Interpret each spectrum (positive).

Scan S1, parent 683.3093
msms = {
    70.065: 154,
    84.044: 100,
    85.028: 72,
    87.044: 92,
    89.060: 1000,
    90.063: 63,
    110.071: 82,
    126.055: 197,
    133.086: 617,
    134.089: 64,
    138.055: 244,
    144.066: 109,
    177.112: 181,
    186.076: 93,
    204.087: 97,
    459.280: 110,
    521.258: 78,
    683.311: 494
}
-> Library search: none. Tentative formulas, best first: C26H47N6O15+ 0.11. By mass alone: 144.066 C6H10NO3+, 138.055 C7H8NO2+, 126.055 C6H8NO2+, 110.071 C5H8N3+, 89.060 C4H9O2+, 87.044 C4H7O2+, 85.028 C4H5O2+, 84.044 C4H6NO+, 70.065 C4H8N+. Elutes at 151 s.

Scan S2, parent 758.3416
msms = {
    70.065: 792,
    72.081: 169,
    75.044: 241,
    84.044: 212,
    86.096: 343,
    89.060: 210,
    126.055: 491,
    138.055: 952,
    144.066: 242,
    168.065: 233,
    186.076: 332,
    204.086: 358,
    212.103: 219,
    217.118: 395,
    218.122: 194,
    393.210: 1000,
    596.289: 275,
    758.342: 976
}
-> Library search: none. No formula scored well. Precursor loses C6H10O5 to 596.289. By mass alone: 144.066 C6H10NO3+, 138.055 C7H8NO2+, 126.055 C6H8NO2+, 89.060 C4H9O2+, 86.096 C5H12N+, 84.044 C4H6NO+, 75.044 C3H7O2+, 72.081 C4H10N+, 70.065 C4H8N+. Elutes at 140 s.

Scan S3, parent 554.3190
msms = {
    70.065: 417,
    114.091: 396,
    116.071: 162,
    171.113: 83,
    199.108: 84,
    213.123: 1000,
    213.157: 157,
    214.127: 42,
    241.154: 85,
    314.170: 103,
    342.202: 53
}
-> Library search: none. No formula scored well. By mass alone: 171.113 C8H15N2O2+, 116.071 C5H10NO2+, 114.091 C6H12NO+, 70.065 C4H8N+. Elutes at 146 s.

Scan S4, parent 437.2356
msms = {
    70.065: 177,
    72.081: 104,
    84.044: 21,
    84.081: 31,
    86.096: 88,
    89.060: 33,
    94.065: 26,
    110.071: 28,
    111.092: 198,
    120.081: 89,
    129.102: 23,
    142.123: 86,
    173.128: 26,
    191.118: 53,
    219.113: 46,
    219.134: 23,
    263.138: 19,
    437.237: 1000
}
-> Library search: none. No formula scored well. By mass alone: 142.123 C8H16NO+, 129.102 C6H13N2O+, 120.081 C8H10N+, 111.092 C6H11N2+, 110.071 C5H8N3+, 94.065 C6H8N+, 89.060 C4H9O2+, 86.096 C5H12N+, 84.081 C5H10N+, 84.044 C4H6NO+, 72.081 C4H10N+, 70.065 C4H8N+. Elutes at 140 s.

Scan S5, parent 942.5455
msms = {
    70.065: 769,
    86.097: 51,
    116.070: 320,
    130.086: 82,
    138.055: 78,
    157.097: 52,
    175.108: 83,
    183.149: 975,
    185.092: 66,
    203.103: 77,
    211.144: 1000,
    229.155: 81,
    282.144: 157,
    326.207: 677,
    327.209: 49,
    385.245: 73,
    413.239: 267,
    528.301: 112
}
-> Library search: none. No formula scored well. By mass alone: 157.097 C7H13N2O2+, 138.055 C7H8NO2+, 130.086 C6H12NO2+, 116.070 C5H10NO2+, 86.097 C5H12N+, 70.065 C4H8N+. Elutes at 155 s.

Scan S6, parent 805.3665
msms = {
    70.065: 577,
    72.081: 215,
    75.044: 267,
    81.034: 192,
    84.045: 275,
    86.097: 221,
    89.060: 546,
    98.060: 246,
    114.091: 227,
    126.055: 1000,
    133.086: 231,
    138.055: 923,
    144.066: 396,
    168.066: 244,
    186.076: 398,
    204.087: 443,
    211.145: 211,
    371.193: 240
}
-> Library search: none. No formula scored well. By mass alone: 168.066 C8H10NO3+, 144.066 C6H10NO3+, 138.055 C7H8NO2+, 126.055 C6H8NO2+, 114.091 C6H12NO+, 98.060 C5H8NO+, 89.060 C4H9O2+, 86.097 C5H12N+, 84.045 C4H6NO+, 81.034 C5H5O+, 75.044 C3H7O2+, 72.081 C4H10N+, 70.065 C4H8N+. Elutes at 152 s.

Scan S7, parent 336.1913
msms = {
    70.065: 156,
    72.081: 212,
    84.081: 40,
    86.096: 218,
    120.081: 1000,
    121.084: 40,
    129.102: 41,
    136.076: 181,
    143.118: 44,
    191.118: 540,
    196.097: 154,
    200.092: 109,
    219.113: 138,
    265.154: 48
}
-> Tentatively Ala-Phe-Val, CC(N)C(=O)NC(Cc1ccccc1)C(=O)NC(C(=O)O)C(C)C or a related isomer (C17H25N3O4, [M+H]+). Elutes at 149 s.
Assigned peaks: m/z 70.065 C4H8N+; m/z 72.081 C4H10N+; m/z 84.081 C5H10N+; m/z 86.096 C5H12N+; m/z 120.081 C8H10N+; m/z 129.102 C6H13N2O+; m/z 136.076 C8H10NO+; m/z 143.118 C7H15N2O+; m/z 191.118 C11H15N2O+; m/z 196.097 C10H14NO3+; m/z 200.092 C9H14NO4+; m/z 219.113 C12H15N2O2+; m/z 265.154 C14H21N2O3+ (loss of C3H5NO)

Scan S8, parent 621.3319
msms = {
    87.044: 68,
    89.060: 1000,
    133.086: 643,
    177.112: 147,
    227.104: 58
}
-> Ion C26H53O16+, likely [M+H]+ of C26H52O16; structure open. Elutes at 153 s.
Assigned peaks: m/z 87.044 C4H7O2+; m/z 89.060 C4H9O2+; m/z 177.112 C8H17O4+
Possible structures for C26H52O16 [M+H]+ (probability): OCCOCCOCCOCCOCCOCCOCCOCCOCCOCCOC1OC(CO)C(O)C(O)C1O (in silico) 19%; OCCOCCOCCOCCOCCOCCOCCOCCOCCOCCOCC1OC(O)C(O)C(O)C1O 3%; none of these 78%

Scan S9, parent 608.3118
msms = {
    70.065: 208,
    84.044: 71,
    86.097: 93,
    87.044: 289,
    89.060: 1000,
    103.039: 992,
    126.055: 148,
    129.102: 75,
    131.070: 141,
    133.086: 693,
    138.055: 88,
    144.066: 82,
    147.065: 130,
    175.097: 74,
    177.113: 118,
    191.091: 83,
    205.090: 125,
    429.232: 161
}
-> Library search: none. No formula scored well. By mass alone: 147.065 C6H11O4+, 144.066 C6H10NO3+, 131.070 C6H11O3+, 126.055 C6H8NO2+, 103.039 C4H7O3+, 89.060 C4H9O2+, 87.044 C4H7O2+, 86.097 C5H12N+, 84.044 C4H6NO+, 70.065 C4H8N+. Elutes at 142 s.

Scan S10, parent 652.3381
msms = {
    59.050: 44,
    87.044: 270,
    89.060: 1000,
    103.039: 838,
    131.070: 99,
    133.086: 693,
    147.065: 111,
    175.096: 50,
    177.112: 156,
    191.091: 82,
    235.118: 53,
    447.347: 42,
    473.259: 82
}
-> Ion C26H54NO17+, likely [M+NH4]+ of C26H50O17; structure open. This scan alone may not settle the call. Elutes at 152 s.
Assigned peaks: m/z 59.050 C3H7O+; m/z 87.044 C4H7O2+; m/z 89.060 C4H9O2+; m/z 103.039 C4H7O3+; m/z 131.070 C6H11O3+; m/z 147.065 C6H11O4+; m/z 175.096 C8H15O4+; m/z 177.112 C8H17O4+; m/z 191.091 C8H15O5+; m/z 235.118 C10H19O6+; m/z 473.259 C20H41O12+
Possible structures for C26H50O17 [M+NH4]+ (probability): O=C(O)C1OC(OCCOCCOCCOCCOCCOCCOCCOCCOCCOCCO)C(O)C(O)C1O (in silico) 11%; none of these 89%

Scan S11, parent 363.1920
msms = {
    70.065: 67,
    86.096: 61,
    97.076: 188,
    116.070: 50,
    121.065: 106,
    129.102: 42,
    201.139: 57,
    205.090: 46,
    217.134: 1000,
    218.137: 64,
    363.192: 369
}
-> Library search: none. Tentative formulas, best first: C19H27N2O5+ 0.17. Precursor loses C6H10O4 to 217.134. By mass alone: 121.065 C8H9O+, 116.070 C5H10NO2+, 97.076 C5H9N2+, 86.096 C5H12N+, 70.065 C4H8N+. Elutes at 143 s.

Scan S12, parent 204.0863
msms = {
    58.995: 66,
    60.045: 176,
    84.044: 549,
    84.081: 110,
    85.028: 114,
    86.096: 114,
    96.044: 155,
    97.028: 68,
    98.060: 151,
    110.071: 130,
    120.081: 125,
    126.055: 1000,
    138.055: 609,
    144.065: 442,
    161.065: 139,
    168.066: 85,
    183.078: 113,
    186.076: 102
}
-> Likely N-acetylglucosamine, CC(=O)NC1C(O)OC(CO)C(O)C1O or a close isomer (C8H15NO6, [M+H-H2O]+). Elutes at 156 s.
Assigned peaks: m/z 60.045 C2H6NO+; m/z 84.044 C4H6NO+; m/z 84.081 C5H10N+; m/z 85.028 C4H5O2+; m/z 86.096 C5H12N+; m/z 96.044 C5H6NO+; m/z 97.028 C5H5O2+; m/z 98.060 C5H8NO+; m/z 126.055 C6H8NO2+ (loss of C2H6O3); m/z 138.055 C7H8NO2+ (loss of CH6O3); m/z 144.065 C6H10NO3+ (loss of C2H4O2); m/z 168.066 C8H10NO3+ (loss of 2 H2O); m/z 186.076 C8H12NO4+ (loss of H2O)
Possible structures for C8H15NO6 [M+H-H2O]+ (probability): N-acetylglucosamine, CC(=O)NC1C(O)OC(CO)C(O)C1O 22%; N-Acetyl-D-Mannosamine, CC(=O)NC(C=O)C(O)C(O)C(O)CO 5%; none of these 73%

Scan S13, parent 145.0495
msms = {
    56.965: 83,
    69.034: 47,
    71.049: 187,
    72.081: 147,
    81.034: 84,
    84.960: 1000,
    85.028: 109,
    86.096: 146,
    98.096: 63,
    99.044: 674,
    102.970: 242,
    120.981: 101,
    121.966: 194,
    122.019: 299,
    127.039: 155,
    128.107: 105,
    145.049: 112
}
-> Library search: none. No formula scored well. Precursor loses H2O to 127.039, CH2O2 to 99.044, C2H4O2 to 85.028, C2H2O3 to 71.049. By mass alone: 127.039 C6H7O3+, 99.044 C5H7O2+, 85.028 C4H5O2+, 81.034 C5H5O+, 71.049 C4H7O+. Elutes at 150 s.

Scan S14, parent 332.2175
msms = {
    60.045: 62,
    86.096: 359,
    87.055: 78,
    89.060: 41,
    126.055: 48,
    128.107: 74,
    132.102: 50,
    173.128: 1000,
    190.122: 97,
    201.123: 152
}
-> Tentatively Ser-Ile-Leu, CCC(C)C(NC(=O)C(N)CO)C(=O)NC(CC(C)C)C(=O)O or a related isomer (C15H29N3O5, [M+H]+). Elutes at 156 s.
Assigned peaks: m/z 60.045 C2H6NO+; m/z 86.096 C5H12N+; m/z 87.055 C3H7N2O+; m/z 89.060 C4H9O2+; m/z 126.055 C6H8NO2+; m/z 128.107 C7H14NO+; m/z 132.102 C6H14NO2+; m/z 173.128 C8H17N2O2+; m/z 190.122 C12H16NO+; m/z 201.123 C9H17N2O3+
Possible structures for C15H29N3O5 [M+H]+ (probability): Ser-Ile-Ile, CCC(C)C(NC(=O)C(NC(=O)C(N)CO)C(C)CC)C(=O)O 16%; Ser-Ile-Leu, CCC(C)C(NC(=O)C(N)CO)C(=O)NC(CC(C)C)C(=O)O 10%; Ser-Leu-Leu, CC(C)CC(NC(=O)C(CC(C)C)NC(=O)C(N)CO)C(=O)O 4%; Ser-Leu-Ile, CCC(C)C(NC(=O)C(CC(C)C)NC(=O)C(N)CO)C(=O)O 4%; none of these 66%

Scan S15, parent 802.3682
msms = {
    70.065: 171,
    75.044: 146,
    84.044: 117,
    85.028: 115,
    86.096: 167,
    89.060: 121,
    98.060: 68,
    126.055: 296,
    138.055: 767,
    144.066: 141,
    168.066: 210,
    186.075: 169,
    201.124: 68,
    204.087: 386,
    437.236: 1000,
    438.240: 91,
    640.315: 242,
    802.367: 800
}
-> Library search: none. No formula scored well. Precursor loses C6H10O5 to 640.315. By mass alone: 168.066 C8H10NO3+, 144.066 C6H10NO3+, 138.055 C7H8NO2+, 126.055 C6H8NO2+, 98.060 C5H8NO+, 89.060 C4H9O2+, 86.096 C5H12N+, 85.028 C4H5O2+, 84.044 C4H6NO+, 75.044 C3H7O2+, 70.065 C4H8N+. Elutes at 149 s.

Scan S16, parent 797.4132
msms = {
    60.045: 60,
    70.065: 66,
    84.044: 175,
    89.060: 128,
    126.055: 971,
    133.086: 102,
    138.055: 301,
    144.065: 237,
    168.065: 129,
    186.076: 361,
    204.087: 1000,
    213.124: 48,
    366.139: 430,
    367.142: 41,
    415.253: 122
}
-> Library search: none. No formula scored well. By mass alone: 168.065 C8H10NO3+, 144.065 C6H10NO3+, 138.055 C7H8NO2+, 126.055 C6H8NO2+, 89.060 C4H9O2+, 84.044 C4H6NO+, 70.065 C4H8N+, 60.045 C2H6NO+. Elutes at 151 s.

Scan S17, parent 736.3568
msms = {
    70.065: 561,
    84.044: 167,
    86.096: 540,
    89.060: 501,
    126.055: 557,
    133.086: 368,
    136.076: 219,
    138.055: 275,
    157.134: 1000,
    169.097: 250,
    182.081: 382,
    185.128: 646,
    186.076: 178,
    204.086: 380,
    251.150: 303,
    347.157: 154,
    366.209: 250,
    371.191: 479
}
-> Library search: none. No formula scored well. By mass alone: 169.097 C8H13N2O2+, 157.134 C8H17N2O+, 138.055 C7H8NO2+, 136.076 C8H10NO+, 126.055 C6H8NO2+, 89.060 C4H9O2+, 86.096 C5H12N+, 84.044 C4H6NO+, 70.065 C4H8N+. Elutes at 144 s.

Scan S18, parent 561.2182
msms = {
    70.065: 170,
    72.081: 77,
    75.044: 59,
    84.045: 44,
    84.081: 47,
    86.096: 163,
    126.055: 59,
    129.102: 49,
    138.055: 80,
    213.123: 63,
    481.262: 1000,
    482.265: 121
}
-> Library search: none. No formula scored well. Precursor loses SO3 to 481.262. By mass alone: 138.055 C7H8NO2+, 126.055 C6H8NO2+, 86.096 C5H12N+, 75.044 C3H7O2+, 72.081 C4H10N+, 70.065 C4H8N+. Elutes at 150 s.

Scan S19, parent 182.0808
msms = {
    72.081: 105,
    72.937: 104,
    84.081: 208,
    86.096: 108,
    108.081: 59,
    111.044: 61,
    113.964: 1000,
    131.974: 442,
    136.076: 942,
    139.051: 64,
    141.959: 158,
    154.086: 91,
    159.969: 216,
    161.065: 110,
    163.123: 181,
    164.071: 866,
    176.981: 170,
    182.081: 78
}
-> Ion C9H12NO3+, likely [M+H]+ of C9H11NO3; structure open. Elutes at 157 s.

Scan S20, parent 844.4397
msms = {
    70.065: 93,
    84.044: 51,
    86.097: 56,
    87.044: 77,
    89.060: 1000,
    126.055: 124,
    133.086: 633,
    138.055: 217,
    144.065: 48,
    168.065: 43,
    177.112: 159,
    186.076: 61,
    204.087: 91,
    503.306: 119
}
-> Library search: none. No formula scored well. By mass alone: 138.055 C7H8NO2+, 126.055 C6H8NO2+, 89.060 C4H9O2+, 87.044 C4H7O2+, 86.097 C5H12N+, 84.044 C4H6NO+, 70.065 C4H8N+. Elutes at 152 s.

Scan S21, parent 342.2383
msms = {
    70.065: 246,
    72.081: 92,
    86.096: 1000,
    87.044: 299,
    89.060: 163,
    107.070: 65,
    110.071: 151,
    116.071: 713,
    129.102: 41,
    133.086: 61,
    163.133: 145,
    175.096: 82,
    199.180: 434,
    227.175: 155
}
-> Tentatively Ile-Ile-Pro, CCC(C)C(N)C(=O)NC(C(=O)N1CCCC1C(=O)O)C(C)CC or a related isomer (C17H31N3O4, [M+H]+). Elutes at 146 s.
Assigned peaks: m/z 70.065 C4H8N+; m/z 72.081 C4H10N+; m/z 86.096 C5H12N+; m/z 87.044 C4H7O2+; m/z 107.070 C4H11O3+; m/z 110.071 C5H8N3+; m/z 116.071 C5H10NO2+; m/z 129.102 C6H13N2O+; m/z 163.133 C8H19O3+; m/z 175.096 C8H15O4+; m/z 199.180 C11H23N2O+; m/z 227.175 C12H23N2O2+
Possible structures for C17H31N3O4 [M+H]+ (probability): Ile-Ile-Pro, CCC(C)C(N)C(=O)NC(C(=O)N1CCCC1C(=O)O)C(C)CC 24%; Ile-Leu-Pro, CCC(C)C(N)C(=O)NC(CC(C)C)C(=O)N1CCCC1C(=O)O 8%; Leu-Ile-Pro, CCC(C)C(NC(=O)C(N)CC(C)C)C(=O)N1CCCC1C(=O)O 5%; Leu-Leu-Pro, CC(C)CC(N)C(=O)NC(CC(C)C)C(=O)N1CCCC1C(=O)O 5%; none of these 58%

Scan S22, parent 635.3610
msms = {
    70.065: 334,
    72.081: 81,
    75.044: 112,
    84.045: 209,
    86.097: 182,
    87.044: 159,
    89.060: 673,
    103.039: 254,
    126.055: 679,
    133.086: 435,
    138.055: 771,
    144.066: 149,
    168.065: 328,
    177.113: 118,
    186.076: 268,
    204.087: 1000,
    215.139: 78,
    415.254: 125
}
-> Ion C26H55N2O15+, likely [M+NH4]+ of C26H51NO15; structure open. Elutes at 151 s.
Assigned peaks: m/z 70.065 C4H8N+; m/z 72.081 C4H10N+; m/z 75.044 C3H7O2+; m/z 84.045 C4H6NO+; m/z 86.097 C5H12N+; m/z 87.044 C4H7O2+; m/z 89.060 C4H9O2+; m/z 103.039 C4H7O3+; m/z 126.055 C6H8NO2+; m/z 138.055 C7H8NO2+; m/z 144.066 C6H10NO3+; m/z 168.065 C8H10NO3+; m/z 177.113 C8H17O4+; m/z 186.076 C8H12NO4+; m/z 204.087 C8H14NO5+; m/z 215.139 C10H19N2O3+; m/z 415.254 C18H39O10+
Possible structures for C26H51NO15 [M+NH4]+ (probability): CC(=O)NC1C(OCCOCCOCCOCCOCCOCCOCCOCCOCCO)OC(CO)C(O)C1O (in silico) 17%; none of these 83%

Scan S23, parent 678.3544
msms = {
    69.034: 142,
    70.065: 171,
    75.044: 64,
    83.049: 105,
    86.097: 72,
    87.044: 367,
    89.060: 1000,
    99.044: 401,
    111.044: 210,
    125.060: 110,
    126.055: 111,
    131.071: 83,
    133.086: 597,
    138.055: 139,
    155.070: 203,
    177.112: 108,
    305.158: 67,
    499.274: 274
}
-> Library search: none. Tentative formulas, best first: C28H56NO17+ 0.45. By mass alone: 155.070 C8H11O3+, 138.055 C7H8NO2+, 131.071 C6H11O3+, 126.055 C6H8NO2+, 125.060 C7H9O2+, 111.044 C6H7O2+, 99.044 C5H7O2+, 89.060 C4H9O2+, 87.044 C4H7O2+, 86.097 C5H12N+, 83.049 C5H7O+, 75.044 C3H7O2+, 70.065 C4H8N+, 69.034 C4H5O+. Elutes at 152 s.

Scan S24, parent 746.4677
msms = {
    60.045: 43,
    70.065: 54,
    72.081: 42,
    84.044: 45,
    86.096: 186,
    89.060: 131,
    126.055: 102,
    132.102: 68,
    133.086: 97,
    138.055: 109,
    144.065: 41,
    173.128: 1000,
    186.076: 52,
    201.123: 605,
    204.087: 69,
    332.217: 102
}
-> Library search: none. No formula scored well. By mass alone: 173.128 C8H17N2O2+, 138.055 C7H8NO2+, 132.102 C6H14NO2+, 126.055 C6H8NO2+, 89.060 C4H9O2+, 86.096 C5H12N+, 70.065 C4H8N+. Elutes at 155 s.

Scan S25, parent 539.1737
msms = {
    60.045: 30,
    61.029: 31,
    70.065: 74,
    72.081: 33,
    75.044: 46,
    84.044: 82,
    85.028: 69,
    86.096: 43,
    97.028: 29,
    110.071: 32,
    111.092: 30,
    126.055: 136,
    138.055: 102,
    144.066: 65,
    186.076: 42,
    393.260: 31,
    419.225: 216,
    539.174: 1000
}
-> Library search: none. No formula scored well. By mass alone: 144.066 C6H10NO3+, 138.055 C7H8NO2+, 126.055 C6H8NO2+, 111.092 C6H11N2+, 110.071 C5H8N3+, 97.028 C5H5O2+, 86.096 C5H12N+, 85.028 C4H5O2+, 84.044 C4H6NO+, 75.044 C3H7O2+, 72.081 C4H10N+, 70.065 C4H8N+, 61.029 C2H5O2+, 60.045 C2H6NO+. Elutes at 139 s.

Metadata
Species: Homo sapiens
Acquired on: Q Exactive
Study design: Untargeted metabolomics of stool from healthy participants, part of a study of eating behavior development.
Clinical group: healthy
Material: stool
Extract: ethanol-water (9:1)
Method: C18 RP-UHPLC, Q Exactive, positive mode
Project: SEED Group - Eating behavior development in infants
